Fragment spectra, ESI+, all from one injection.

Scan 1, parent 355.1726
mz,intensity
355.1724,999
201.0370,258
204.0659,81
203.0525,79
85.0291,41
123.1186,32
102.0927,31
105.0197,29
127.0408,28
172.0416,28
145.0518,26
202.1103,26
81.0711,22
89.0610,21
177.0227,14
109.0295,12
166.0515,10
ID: Likely formula C16H28O7 ([M+Na]+, ion C16H28NaO7+). A better scan would help confirm this. Observed at 2.5 min.
Annotated peaks: 355.1724 precursor; 203.0525 C6H12NaO6+; 201.0370 C6H10NaO6+; 109.0295 C6H5O2+; 89.0610 C4H9O2+; 85.0291 C4H5O2+; 81.0711 C6H9+

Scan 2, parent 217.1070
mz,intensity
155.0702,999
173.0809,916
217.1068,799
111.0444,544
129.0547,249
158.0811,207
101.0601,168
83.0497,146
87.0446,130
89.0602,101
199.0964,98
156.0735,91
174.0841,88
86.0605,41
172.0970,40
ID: Tentatively Lactone G (AA-DEG), O=C1CCCCC(=O)OCCOCCO1 or a related isomer (C10H16O5, [M+H]+). Observed at 2.6 min.
Annotated peaks: 217.1068 precursor; 199.0964 C10H15O4+ (H2O lost); 173.0809 C8H13O4+ (C2H4O lost); 155.0702 C8H11O3+ (C2H6O2 lost); 129.0547 C6H9O3+ (C4H8O2 lost); 111.0444 C6H7O2+; 101.0601 C5H9O2+; 89.0602 C4H9O2+; 87.0446 C4H7O2+; 83.0497 C5H7O+
Chance of each structure for C10H16O5 [M+H]+: Lactone G (AA-DEG), O=C1CCCCC(=O)OCCOCCO1 31%; none of these 69%

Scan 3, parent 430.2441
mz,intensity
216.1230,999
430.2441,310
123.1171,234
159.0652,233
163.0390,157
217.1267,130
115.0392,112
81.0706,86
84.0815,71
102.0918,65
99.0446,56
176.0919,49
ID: [M+H]+ of C21H35NO8, probably COC(=O)CCC(=O)OCCN1C(C)(C)CC(OC(=O)CCC(=O)OC)CC1(C)C. Observed at 2.6 min.
Annotated peaks: 430.2441 precursor; 216.1230 C10H18NO4+; 176.0919 C7H14NO4+; 163.0390 C9H7O3+; 159.0652 C7H11O4+ from *CCOC(=O)CCC(=O)OC; 115.0392 C5H7O3+ from *C(=O)CCC(=O)OC; 102.0918 C5H12NO+; 99.0446 C5H7O2+; 84.0815 C5H10N+ tetrahydropyridinium (piperidine type); 81.0706 C6H9+
Chance of each structure for C21H35NO8 [M+H]+: COC(=O)CCC(=O)OCCN1C(C)(C)CC(OC(=O)CCC(=O)OC)CC1(C)C 77%; none of these 23%

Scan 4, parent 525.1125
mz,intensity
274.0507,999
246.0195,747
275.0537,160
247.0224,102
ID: Best ion formula, uncertain: C24H26N2NaO6S2+. Observed at 2.6 min.

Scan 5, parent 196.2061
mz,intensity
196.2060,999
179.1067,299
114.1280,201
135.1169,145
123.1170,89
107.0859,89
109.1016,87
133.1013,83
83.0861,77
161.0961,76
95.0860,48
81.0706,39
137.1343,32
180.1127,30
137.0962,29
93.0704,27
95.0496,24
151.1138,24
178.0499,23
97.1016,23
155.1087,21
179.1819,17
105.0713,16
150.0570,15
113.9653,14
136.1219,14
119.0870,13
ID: The ion is C13H26N+. Observed at 2.7 min.

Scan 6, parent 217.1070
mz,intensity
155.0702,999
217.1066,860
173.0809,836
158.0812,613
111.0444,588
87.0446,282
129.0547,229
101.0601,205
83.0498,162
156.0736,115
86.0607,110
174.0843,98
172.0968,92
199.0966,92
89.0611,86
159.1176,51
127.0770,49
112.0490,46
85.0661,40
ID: [M+H]+ of C10H16O5; best candidate, uncertain: Lactone G (AA-DEG), O=C1CCCCC(=O)OCCOCCO1. A better scan would help confirm this. Observed at 2.7 min.
Annotated peaks: 217.1066 precursor; 199.0966 C10H15O4+ (H2O lost); 173.0809 C8H13O4+ (C2H4O lost); 155.0702 C8H11O3+ (C2H6O2 lost); 129.0547 C6H9O3+ (C4H8O2 lost); 111.0444 C6H7O2+; 101.0601 C5H9O2+; 87.0446 C4H7O2+; 83.0498 C5H7O+
Chance of each structure for C10H16O5 [M+H]+: Lactone G (AA-DEG), O=C1CCCCC(=O)OCCOCCO1 58%; none of these 42%

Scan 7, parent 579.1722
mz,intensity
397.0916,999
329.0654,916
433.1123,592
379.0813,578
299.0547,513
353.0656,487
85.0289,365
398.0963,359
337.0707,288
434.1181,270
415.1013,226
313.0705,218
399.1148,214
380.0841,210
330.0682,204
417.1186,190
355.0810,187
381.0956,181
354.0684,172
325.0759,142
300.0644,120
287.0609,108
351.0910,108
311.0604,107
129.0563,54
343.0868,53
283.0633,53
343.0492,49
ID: Tentatively CC1OC(OC2C(c3c(O)cc4oc(-c5ccc(O)c(O)c5)cc(=O)c4c3O)OC(C)C(O)C2O)C(O)C(O)C1O or a related isomer (C27H30O14, [M+H]+). Likely class: Flavonoids. Observed at 2.7 min.
Annotated peaks: 433.1123 C21H21O10+; 417.1186 C21H21O9+; 399.1148 C14H23O13+; 397.0916 C21H17O8+; 355.0810 C19H15O7+; 353.0656 C19H13O7+; 343.0868 C11H19O12+; 337.0707 C19H13O6+; 329.0654 C17H13O7+; 325.0759 C11H17O11+; 313.0705 C17H13O6+; 311.0604 C10H15O11+; 300.0644 C16H12O6+•; 299.0547 C16H11O6+; 287.0609 C8H15O11+; 85.0289 C4H5O2+
Chance of each structure for C27H30O14 [M+H]+: CC1OC(OC2C(c3c(O)cc4oc(-c5ccc(O)c(O)c5)cc(=O)c4c3O)OC(C)C(O)C2O)C(O)C(O)C1O 10%; none of these 90%

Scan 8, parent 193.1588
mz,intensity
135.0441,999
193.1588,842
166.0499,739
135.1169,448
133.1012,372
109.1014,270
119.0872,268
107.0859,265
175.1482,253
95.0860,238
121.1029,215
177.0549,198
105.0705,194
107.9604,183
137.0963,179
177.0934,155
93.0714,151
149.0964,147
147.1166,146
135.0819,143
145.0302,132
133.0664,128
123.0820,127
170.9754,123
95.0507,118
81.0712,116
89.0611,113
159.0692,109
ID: The ion is C13H21O+. Much of the strong signal is not assigned to this ion. Observed at 2.7 min.

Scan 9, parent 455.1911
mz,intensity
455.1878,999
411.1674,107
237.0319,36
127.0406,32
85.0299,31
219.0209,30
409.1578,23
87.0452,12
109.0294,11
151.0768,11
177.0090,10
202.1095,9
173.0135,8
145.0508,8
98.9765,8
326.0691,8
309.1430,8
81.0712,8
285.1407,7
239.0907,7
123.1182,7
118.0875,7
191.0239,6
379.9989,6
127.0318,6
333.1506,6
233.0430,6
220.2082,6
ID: Best ion formula, uncertain: C20H32NaO10+. Another ion of the same compound would help confirm this. Observed at 2.7 min.

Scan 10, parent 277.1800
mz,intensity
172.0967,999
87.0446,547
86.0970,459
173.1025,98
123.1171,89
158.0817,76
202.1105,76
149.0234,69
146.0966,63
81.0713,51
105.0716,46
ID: Low-mass fragments fit 87.0446 C4H7O2+, 86.0970 C5H12N+. Often a marker: 86.0970 (leucine or isoleucine immonium); isomers are possible. Observed at 2.7 min.

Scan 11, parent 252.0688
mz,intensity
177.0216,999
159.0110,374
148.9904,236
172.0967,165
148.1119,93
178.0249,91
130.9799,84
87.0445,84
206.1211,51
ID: Low-mass fragments fit 148.1119 C10H14N+, 87.0445 C4H7O2+. Observed at 2.8 min.

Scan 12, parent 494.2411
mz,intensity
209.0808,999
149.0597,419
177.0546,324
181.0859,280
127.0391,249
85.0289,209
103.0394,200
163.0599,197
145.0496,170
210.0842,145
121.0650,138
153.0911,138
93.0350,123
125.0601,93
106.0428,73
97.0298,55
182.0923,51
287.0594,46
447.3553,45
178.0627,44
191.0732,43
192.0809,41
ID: Best ion formula, uncertain: C25H36NO9+. A better scan would help confirm this. Observed at 2.8 min.
Annotated peaks: 209.0808 C11H13O4+; 192.0809 C14H10N+; 181.0859 C10H13O3+; 177.0546 C10H9O3+; 163.0599 C6H11O5+; 153.0911 C9H13O2+; 149.0597 C9H9O2+; 145.0496 C6H9O4+; 127.0391 C6H7O3+; 125.0601 C7H9O2+; 121.0650 C8H9O+; 103.0394 C4H7O3+; 85.0289 C4H5O2+

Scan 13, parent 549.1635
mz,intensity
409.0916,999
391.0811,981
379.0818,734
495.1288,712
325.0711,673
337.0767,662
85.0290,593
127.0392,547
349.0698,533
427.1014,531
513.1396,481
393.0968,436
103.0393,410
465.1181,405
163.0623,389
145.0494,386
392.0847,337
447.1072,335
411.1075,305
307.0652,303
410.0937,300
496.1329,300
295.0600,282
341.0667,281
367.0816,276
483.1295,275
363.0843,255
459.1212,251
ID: Likely formula C26H28O13 ([M+H]+, ion C26H29O13+). Observed at 2.8 min.
Annotated peaks: 513.1396 C26H25O11+ (2 H2O lost); 495.1288 C26H23O10+ (3 H2O lost); 483.1295 C25H23O10+ (CH6O3 lost); 465.1181 C25H21O9+ (CH8O4 lost); 447.1072 C25H19O8+; 427.1014 C22H19O9+; 411.1075 C22H19O8+; 367.0816 C20H15O7+; 341.0667 C18H13O7+; 337.0767 C12H17O11+; 325.0711 C18H13O6+; 295.0600 C17H11O5+; 145.0494 C6H9O4+; 127.0392 C6H7O3+; 103.0393 C4H7O3+; 85.0290 C4H5O2+

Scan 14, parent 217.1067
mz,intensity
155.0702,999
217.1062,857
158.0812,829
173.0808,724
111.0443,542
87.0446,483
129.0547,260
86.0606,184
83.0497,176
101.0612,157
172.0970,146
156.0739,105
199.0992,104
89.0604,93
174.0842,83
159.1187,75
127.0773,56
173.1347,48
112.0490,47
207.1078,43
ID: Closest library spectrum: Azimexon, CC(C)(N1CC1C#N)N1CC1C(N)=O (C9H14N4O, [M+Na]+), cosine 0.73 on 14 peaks; too weak to name it. Low-mass fragments fit 89.0604 C4H9O2+, 87.0446 C4H7O2+, 86.0606 C4H8NO+, 83.0497 C5H7O+. Observed at 2.8 min.

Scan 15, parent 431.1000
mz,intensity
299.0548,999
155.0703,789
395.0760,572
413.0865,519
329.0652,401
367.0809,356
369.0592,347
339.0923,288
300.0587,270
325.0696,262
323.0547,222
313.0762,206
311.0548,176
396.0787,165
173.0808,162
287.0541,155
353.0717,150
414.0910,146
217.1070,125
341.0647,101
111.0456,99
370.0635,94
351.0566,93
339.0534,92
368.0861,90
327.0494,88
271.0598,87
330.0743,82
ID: Likely formula C21H18O10 ([M+H]+, ion C21H19O10+). Observed at 2.8 min.
Annotated peaks: 413.0865 C21H17O9+ (H2O lost); 395.0760 C21H15O8+ (2 H2O lost); 367.0809 C20H15O7+ (CH2O2 + H2O lost); 329.0652 C17H13O7+; 327.0494 C17H11O7+; 323.0547 C18H11O6+; 311.0548 C17H11O6+; 299.0548 C16H11O6+; 271.0598 C15H11O5+; 155.0703 C8H11O3+
Chance of each structure for C21H18O10 [M+H]+: Derhamnosylmaysin, CC1OC(c2c(O)cc3oc(-c4ccc(O)c(O)c4)cc(=O)c3c2O)C(O)C(O)C1=O 12%; none of these 88%

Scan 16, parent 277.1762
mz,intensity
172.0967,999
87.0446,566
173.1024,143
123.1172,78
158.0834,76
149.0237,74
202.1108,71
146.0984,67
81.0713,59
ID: Best ion formula, uncertain: C12H25N2O5+. Observed at 2.8 min.
Annotated peaks: 172.0967 C8H14NO3+; 149.0237 C8H5O3+; 87.0446 C4H7O2+

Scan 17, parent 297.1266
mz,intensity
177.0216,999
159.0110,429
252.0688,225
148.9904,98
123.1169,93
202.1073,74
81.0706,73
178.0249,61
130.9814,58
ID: Neutral losses: C2H7N to 252.0688. Low-mass fragments fit 81.0706 C6H9+. Observed at 2.8 min.

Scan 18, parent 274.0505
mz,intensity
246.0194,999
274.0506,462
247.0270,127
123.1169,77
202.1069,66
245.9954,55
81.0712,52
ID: Neutral losses: C2H4 to 246.0194. Observed at 2.9 min.

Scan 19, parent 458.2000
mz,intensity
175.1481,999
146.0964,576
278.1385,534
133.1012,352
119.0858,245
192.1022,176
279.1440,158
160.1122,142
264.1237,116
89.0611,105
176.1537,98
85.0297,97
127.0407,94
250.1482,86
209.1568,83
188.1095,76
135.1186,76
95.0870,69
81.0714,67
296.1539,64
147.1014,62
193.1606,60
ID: Likely formula C21H31NO10 ([M+H]+, ion C21H32NO10+). A better scan would help confirm this. Observed at 2.9 min.
Annotated peaks: 278.1385 C15H20NO4+; 264.1237 C14H18NO4+; 192.1022 C11H14NO2+; 175.1481 C13H19+; 160.1122 C11H14N+; 146.0964 C10H12N+; 133.1012 C10H13+; 119.0858 C9H11+

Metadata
Sample origin: Zea mays
Mass spectrometer: Q-Exactive
Health: healthy
Method: Q-Exactive LC-MS/MS
Title: 3D-Maize I
Tags: Maize, Metabolomics, LC-MS/MS
